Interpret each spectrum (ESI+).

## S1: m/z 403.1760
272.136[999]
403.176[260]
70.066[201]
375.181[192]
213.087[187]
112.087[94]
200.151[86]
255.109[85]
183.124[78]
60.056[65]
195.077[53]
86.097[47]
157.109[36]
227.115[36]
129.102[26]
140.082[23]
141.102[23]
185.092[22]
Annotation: Best ion formula, uncertain: C15H27N6O5S+. Retention time: 175 s.
Chance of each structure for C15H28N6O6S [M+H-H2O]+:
- Arg-Asp-Met, CSCCC(NC(=O)C(CC(=O)O)NC(=O)C(N)CCCN=C(N)N)C(=O)O, p=0.47
- something else, p=0.53
Assigned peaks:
- m/z 403.176 precursor
- m/z 375.181 C14H27N6O4S+ loss of CO
- m/z 272.136 C10H18N5O4+
- m/z 255.109 C10H15N4O4+
- m/z 213.087 C9H13N2O4+
- m/z 200.151 C8H18N5O+
- m/z 195.077 C9H11N2O3+
- m/z 183.124 C8H15N4O+
- m/z 112.087 C5H10N3+
- m/z 86.097 C5H12N+
- m/z 70.066 C4H8N+

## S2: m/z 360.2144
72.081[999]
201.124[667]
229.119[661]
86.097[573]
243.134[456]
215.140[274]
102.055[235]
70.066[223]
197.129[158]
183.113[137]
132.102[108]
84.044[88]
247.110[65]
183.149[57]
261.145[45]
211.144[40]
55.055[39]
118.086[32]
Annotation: Likely formula C16H29N3O6 ([M+H]+, ion C16H30N3O6+). A better scan would help confirm this. Retention time: 170 s.
Assigned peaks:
- m/z 261.145 C11H21N2O5+ loss of C5H9NO
- m/z 243.134 C11H19N2O4+
- m/z 229.119 C10H17N2O4+
- m/z 215.140 C10H19N2O3+
- m/z 201.124 C9H17N2O3+
- m/z 197.129 C10H17N2O2+
- m/z 183.149 C10H19N2O+
- m/z 183.113 C9H15N2O2+
- m/z 132.102 C6H14NO2+
- m/z 102.055 C4H8NO2+
- m/z 86.097 C5H12N+
- m/z 84.044 C4H6NO+
- m/z 72.081 C4H10N+
- m/z 70.066 C4H8N+

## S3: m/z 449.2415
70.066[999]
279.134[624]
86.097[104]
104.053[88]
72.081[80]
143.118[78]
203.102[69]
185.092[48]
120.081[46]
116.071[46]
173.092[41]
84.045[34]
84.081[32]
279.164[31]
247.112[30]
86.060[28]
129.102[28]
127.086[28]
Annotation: Best ion formula, uncertain: C22H33N4O6+. A better scan would help confirm this. Retention time: 182 s.
Assigned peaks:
- m/z 279.134 C14H19N2O4+
- m/z 203.102 C8H15N2O4+
- m/z 185.092 C8H13N2O3+
- m/z 173.092 C7H13N2O3+
- m/z 143.118 C7H15N2O+
- m/z 120.081 C8H10N+
- m/z 116.071 C5H10NO2+
- m/z 86.097 C5H12N+
- m/z 72.081 C4H10N+
- m/z 70.066 C4H8N+

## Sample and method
Mass spectrometer: Q Exactive
Preparation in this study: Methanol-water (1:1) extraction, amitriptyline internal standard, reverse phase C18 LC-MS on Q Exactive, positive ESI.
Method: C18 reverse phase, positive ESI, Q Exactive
Extract: methanol-water (1:1)
Setting: anaerobic
Time: 6 h
Run type: medium control
Treatment: IQ
Medium: diluted BHI
Title: Bacteroides thetaiotaomicron
